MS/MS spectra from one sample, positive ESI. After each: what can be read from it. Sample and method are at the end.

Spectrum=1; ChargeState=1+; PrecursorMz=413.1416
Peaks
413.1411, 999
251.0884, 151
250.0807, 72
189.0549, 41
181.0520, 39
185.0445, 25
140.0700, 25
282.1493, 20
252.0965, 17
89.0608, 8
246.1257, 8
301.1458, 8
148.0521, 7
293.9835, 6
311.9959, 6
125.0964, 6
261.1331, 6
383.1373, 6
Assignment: [M+Na]+ of C17H26O10; a weak lead is COc1cc(CC(O)CO)cc(OC)c1OC1OC(CO)C(O)C(O)C1O or something close to it. Confidence 0.65. tR 0.9 min.
Fragment ions: 89.0608 C4H9O2+; 125.0964 C8H13O+; 185.0445 C8H9O5+; 189.0549 C11H9O3+; 250.0807 C11H15NaO5+•; 251.0884 C11H16NaO5+; 413.1411 precursor
Possible structures for C17H26O10 [M+Na]+ (probability): COc1cc(CC(O)CO)cc(OC)c1OC1OC(CO)C(O)C(O)C1O (0.65); something else (0.35)

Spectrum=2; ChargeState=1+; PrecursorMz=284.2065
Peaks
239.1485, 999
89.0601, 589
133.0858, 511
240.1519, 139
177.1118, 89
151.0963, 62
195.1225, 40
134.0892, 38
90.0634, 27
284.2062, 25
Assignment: Tentatively 3,6,9,12,15-Pentaoxaheptadecan-1-ol, CCOCCOCCOCCOCCOCCO (C12H26O6, [M+NH4]+). Likely class: Organooxygen compounds. Confidence 0.55. tR 0.9 min.
Fragment ions: 89.0601 C4H9O2+; 151.0963 C6H15O4+; 239.1485 C10H23O6+ (C2H7N lost); 284.2062 precursor
Possible structures for C12H26O6 [M+NH4]+ (probability): 3,6,9,12,15-Pentaoxaheptadecan-1-ol, CCOCCOCCOCCOCCOCCO (0.55); something else (0.45)

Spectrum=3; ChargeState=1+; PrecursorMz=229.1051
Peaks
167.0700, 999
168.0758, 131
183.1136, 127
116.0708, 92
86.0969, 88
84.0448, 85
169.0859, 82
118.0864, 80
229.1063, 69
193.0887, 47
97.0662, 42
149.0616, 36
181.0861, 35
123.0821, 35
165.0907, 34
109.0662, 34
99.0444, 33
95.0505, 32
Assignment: Tentative composition C9H18NaO5+. This spectrum alone may not be enough to confirm it. tR 0.9 min.

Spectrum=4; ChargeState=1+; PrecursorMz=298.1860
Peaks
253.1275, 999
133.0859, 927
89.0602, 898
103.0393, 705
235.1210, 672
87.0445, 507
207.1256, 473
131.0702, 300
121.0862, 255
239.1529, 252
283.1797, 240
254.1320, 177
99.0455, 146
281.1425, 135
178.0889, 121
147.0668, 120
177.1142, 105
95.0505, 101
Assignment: Tentative composition C12H28NO7+. Confidence 0.59. tR 0.9 min.
Fragment ions: 87.0445 C4H7O2+; 89.0602 C4H9O2+; 103.0393 C4H7O3+; 121.0862 C5H13O3+; 131.0702 C6H11O3+; 177.1142 C11H15NO+•; 207.1256 C12H17NO2+•; 253.1275 C10H21O7+ (C2H7N lost)

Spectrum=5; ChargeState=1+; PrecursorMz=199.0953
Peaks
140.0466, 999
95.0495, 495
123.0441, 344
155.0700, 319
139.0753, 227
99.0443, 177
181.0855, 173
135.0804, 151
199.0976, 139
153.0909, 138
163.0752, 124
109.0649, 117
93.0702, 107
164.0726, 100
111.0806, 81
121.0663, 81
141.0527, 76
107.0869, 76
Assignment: Ion C10H15O4+, likely [M+H]+ of C10H14O4; structure open. This scan alone may not settle the call. Confidence 0.70. tR 0.9 min.
Fragment ions: 93.0702 C7H9+; 95.0495 C6H7O+; 99.0443 C5H7O2+; 109.0649 C7H9O+ (C3H6O3 lost); 111.0806 C7H11O+ (C3H4O3 lost); 123.0441 C7H7O2+ (C3H8O2 lost); 135.0804 C9H11O+ (CH2O2 + H2O lost); 139.0753 C8H11O2+ (C2H4O2 lost); 140.0466 C7H8O3+•; 153.0909 C9H13O2+ (CH2O2 lost); 155.0700 C8H11O3+ (C2H4O lost); 163.0752 C10H11O2+ (2 H2O lost); 181.0855 C10H13O3+ (H2O lost); 199.0976 precursor

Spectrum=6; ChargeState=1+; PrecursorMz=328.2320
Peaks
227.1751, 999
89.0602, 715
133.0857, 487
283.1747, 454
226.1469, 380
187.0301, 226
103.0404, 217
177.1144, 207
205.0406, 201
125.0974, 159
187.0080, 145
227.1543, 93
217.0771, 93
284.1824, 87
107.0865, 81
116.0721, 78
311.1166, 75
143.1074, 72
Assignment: Tentative composition C14H34NO7+. This scan alone may not settle the call. tR 0.9 min.

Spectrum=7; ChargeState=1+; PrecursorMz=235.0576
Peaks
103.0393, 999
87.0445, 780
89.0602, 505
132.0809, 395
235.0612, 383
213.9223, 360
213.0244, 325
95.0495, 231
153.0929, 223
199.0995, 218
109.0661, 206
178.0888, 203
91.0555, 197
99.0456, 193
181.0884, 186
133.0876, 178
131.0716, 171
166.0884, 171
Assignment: Low-mass fragments fit 103.0393 C4H7O3+, 95.0495 C6H7O+, 89.0602 C4H9O2+, 87.0445 C4H7O2+. tR 0.9 min.

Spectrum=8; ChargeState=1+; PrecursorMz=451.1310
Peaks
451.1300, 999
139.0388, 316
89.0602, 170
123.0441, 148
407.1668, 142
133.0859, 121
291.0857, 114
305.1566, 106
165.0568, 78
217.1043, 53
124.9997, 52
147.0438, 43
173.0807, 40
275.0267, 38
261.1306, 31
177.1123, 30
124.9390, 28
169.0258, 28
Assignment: Low-mass fragments fit 123.0441 C7H7O2+, 89.0602 C4H9O2+. tR 0.9 min.

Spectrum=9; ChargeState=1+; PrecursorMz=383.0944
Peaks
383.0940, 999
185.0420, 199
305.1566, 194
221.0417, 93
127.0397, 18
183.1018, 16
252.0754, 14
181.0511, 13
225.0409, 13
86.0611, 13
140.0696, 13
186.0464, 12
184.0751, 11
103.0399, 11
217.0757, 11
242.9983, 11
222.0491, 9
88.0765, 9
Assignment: Ion C15H20NaO10+, likely [M+Na]+ of C15H20O10; structure open. Confidence 0.90. tR 0.9 min.
Fragment ions: 103.0399 C4H7O3+; 127.0397 C6H7O3+; 183.1018 C10H15O3+; 185.0420 C6H10NaO5+; 221.0417 C9H10NaO5+; 383.0940 precursor
Possible structures for C15H20O10 [M+Na]+ (probability): Glucosyringic acid, COc1cc(C(=O)O)cc(OC)c1OC1OC(CO)C(O)C(O)C1O (0.06); Benzoic acid + 1O, 2MeO, O-Hex, COc1cc(C(=O)OC2OC(CO)C(O)C(O)C2O)cc(OC)c1O (0.06); something else (0.88)

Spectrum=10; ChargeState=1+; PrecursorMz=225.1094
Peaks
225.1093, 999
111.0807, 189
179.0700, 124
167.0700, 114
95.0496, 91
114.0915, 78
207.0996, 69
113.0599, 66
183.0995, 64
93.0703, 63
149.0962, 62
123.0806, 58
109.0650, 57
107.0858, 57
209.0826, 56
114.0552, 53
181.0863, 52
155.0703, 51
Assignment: Tentative composition C10H18NaO4+. This scan alone may not settle the call. tR 1.0 min.

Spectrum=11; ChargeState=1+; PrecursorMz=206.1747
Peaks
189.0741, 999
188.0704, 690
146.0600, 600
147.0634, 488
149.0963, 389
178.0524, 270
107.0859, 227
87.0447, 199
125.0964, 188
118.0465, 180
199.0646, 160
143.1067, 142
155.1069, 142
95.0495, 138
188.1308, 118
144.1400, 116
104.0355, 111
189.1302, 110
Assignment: Tentative composition C10H24NO3+. Much of the strong signal is not assigned to this ion. tR 1.0 min.

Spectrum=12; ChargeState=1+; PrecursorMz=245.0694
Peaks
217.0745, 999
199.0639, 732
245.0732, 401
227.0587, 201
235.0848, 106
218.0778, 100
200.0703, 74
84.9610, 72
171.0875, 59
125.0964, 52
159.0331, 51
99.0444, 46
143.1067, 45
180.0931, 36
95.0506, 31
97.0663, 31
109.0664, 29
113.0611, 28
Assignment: Likely metal adduct ion. Confidence 0.85. tR 1.0 min.

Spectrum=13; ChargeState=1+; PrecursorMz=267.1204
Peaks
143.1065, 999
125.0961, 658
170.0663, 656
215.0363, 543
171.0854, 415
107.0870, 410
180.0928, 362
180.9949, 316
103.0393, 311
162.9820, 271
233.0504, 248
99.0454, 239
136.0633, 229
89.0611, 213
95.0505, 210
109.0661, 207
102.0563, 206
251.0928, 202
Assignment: Low-mass fragments fit 125.0961 C8H13O+, 103.0393 C4H7O3+. tR 1.0 min.

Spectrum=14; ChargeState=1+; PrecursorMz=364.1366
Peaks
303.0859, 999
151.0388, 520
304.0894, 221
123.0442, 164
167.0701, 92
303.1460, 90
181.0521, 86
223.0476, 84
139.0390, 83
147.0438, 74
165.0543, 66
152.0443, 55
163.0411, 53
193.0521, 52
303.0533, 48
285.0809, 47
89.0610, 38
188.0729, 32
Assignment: Tentative composition C18H22NO7+. Confidence 0.53. tR 1.0 min.
Fragment ions: 123.0442 C7H7O2+; 139.0390 C7H7O3+; 147.0438 C9H7O2+; 151.0388 C8H7O3+; 165.0543 C9H9O3+; 167.0701 C9H11O3+; 303.0859 C16H15O6+ (C2H7NO lost)

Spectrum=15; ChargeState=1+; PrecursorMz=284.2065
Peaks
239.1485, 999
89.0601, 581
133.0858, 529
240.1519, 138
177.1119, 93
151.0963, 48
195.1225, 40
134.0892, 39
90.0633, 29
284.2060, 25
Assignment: Tentatively 3,6,9,12,15-Pentaoxaheptadecan-1-ol, CCOCCOCCOCCOCCOCCO (C12H26O6, [M+NH4]+). Likely class: Organooxygen compounds. Confidence 0.55. tR 1.0 min.
Fragment ions: 89.0601 C4H9O2+; 151.0963 C6H15O4+; 239.1485 C10H23O6+ (C2H7N lost); 284.2060 precursor
Possible structures for C12H26O6 [M+NH4]+ (probability): 3,6,9,12,15-Pentaoxaheptadecan-1-ol, CCOCCOCCOCCOCCOCCO (0.55); something else (0.45)

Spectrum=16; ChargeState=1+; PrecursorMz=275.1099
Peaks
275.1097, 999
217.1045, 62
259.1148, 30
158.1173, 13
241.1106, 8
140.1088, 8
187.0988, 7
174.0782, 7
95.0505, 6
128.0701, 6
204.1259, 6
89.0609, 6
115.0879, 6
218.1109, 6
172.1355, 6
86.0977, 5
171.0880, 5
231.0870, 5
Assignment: Tentative composition C10H20NaO7+. This scan alone may not settle the call. tR 1.0 min.

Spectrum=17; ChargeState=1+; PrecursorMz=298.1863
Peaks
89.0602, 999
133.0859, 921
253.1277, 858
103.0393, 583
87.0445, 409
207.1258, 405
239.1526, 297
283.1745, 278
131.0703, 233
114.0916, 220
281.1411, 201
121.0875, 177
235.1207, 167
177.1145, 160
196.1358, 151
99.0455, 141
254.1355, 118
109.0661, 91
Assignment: Tentative composition C12H28NO7+. Confidence 0.59. tR 1.0 min.
Fragment ions: 87.0445 C4H7O2+; 89.0602 C4H9O2+; 103.0393 C4H7O3+; 131.0703 C6H11O3+; 177.1145 C11H15NO+•; 207.1258 C12H17NO2+•; 253.1277 C10H21O7+ (C2H7N lost)

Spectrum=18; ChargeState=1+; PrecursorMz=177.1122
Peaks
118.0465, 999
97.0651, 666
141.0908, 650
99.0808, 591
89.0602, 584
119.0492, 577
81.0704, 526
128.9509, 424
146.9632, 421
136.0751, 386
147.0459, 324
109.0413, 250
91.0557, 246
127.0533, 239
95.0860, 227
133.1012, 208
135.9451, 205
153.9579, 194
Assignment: Ion formula C8H17O4+; adduct and structure open. Much of the strong signal is not assigned to this ion. tR 1.0 min.

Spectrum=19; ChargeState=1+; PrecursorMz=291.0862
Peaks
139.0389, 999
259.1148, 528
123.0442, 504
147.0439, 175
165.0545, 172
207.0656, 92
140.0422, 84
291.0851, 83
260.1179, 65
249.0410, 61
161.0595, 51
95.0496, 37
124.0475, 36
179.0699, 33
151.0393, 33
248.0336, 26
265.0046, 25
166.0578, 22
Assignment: Likely epicatechin, Oc1cc(O)c2c(c1)OC(c1ccc(O)c(O)c1)C(O)C2 (C15H14O6, [M+H]+). Likely class: Flavonoids. Confidence 0.82. tR 1.0 min.
Fragment ions: 123.0442 C7H7O2+; 139.0389 C7H7O3+; 147.0439 C9H7O2+; 161.0595 C10H9O2+; 165.0545 C9H9O3+; 207.0656 C11H11O4+ (C4H4O2 lost); 291.0851 precursor
Possible structures for C15H14O6 [M+H]+ (probability): epicatechin, Oc1cc(O)c2c(c1)OC(c1ccc(O)c(O)c1)C(O)C2 (0.82); Oc1cc(O)c(CC2OC2c2ccc(O)c(O)c2)c(O)c1 (0.03); something else (0.15)

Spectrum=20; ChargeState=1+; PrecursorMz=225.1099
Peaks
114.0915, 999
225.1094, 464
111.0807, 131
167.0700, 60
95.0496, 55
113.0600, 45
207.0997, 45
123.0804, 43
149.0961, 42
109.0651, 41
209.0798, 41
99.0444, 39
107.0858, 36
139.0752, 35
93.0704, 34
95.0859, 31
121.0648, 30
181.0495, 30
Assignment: Tentative composition C10H18NaO4+. Much of the strong signal is not assigned to this ion. tR 1.1 min.

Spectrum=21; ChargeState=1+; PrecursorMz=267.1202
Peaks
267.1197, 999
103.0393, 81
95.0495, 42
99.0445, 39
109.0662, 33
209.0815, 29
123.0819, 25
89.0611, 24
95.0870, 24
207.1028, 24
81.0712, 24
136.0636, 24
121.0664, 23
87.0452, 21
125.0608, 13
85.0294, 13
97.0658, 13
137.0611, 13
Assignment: Tentative composition C12H20NaO5+. This scan alone may not settle the call. tR 1.1 min.

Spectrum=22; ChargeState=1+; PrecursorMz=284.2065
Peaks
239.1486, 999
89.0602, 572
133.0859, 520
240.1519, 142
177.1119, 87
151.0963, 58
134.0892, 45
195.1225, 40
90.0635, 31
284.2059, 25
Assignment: Tentatively 3,6,9,12,15-Pentaoxaheptadecan-1-ol, CCOCCOCCOCCOCCOCCO (C12H26O6, [M+NH4]+). Likely class: Organooxygen compounds. Confidence 0.55. tR 1.1 min.
Fragment ions: 89.0602 C4H9O2+; 151.0963 C6H15O4+; 195.1225 C8H19O5+ (C4H11NO lost); 239.1486 C10H23O6+ (C2H7N lost); 284.2059 precursor
Possible structures for C12H26O6 [M+NH4]+ (probability): 3,6,9,12,15-Pentaoxaheptadecan-1-ol, CCOCCOCCOCCOCCOCCO (0.55); something else (0.45)

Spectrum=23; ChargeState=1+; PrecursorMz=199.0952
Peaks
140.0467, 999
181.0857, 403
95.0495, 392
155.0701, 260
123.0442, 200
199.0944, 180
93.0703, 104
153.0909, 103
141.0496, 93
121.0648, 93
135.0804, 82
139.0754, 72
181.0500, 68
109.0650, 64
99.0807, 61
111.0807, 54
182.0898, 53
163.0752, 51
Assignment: Losses from the precursor: H2O to 181.0857, CH2O2 to 153.0909. Low-mass fragments fit 135.0804 C9H11O+, 123.0442 C7H7O2+, 121.0648 C8H9O+, 111.0807 C7H11O+, 109.0650 C7H9O+, 99.0807 C6H11O+, 95.0495 C6H7O+, 93.0703 C7H9+. tR 1.1 min.

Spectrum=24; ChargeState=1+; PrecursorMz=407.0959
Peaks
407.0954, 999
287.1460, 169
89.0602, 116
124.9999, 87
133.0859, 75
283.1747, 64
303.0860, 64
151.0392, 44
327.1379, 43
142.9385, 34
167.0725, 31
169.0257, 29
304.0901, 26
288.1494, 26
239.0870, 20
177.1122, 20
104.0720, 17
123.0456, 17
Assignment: Low-mass fragments fit 89.0602 C4H9O2+. tR 1.1 min.

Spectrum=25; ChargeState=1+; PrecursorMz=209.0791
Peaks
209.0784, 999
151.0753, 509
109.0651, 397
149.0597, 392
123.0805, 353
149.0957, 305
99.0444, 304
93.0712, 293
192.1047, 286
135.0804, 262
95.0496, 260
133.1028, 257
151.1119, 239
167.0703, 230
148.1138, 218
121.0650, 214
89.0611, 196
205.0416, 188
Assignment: Tentative composition C9H14NaO4+. May be an in-source fragment. Confidence 0.78. tR 1.1 min.
Fragment ions: 95.0496 C6H7O+; 99.0444 C5H7O2+; 109.0651 C7H9O+; 121.0650 C8H9O+ (CH5NaO3 lost); 123.0805 C8H11O+ (CH3NaO3 lost); 135.0804 C9H11O+ (H3NaO3 lost); 149.0597 C9H9O2+ (H5NaO2 lost); 151.0753 C9H11O2+ (H3NaO2 lost); 167.0703 C9H11O3+ (H3NaO lost); 209.0784 precursor

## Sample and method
Source given for the study: drinking fountain
Acquired on: Q Exactive
Preparation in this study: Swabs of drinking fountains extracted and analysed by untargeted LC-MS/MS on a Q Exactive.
Material: drinking fountain swab
Setting: public drinking fountain
Dataset: Wide MS Course Human Habitat Group 5
Accession: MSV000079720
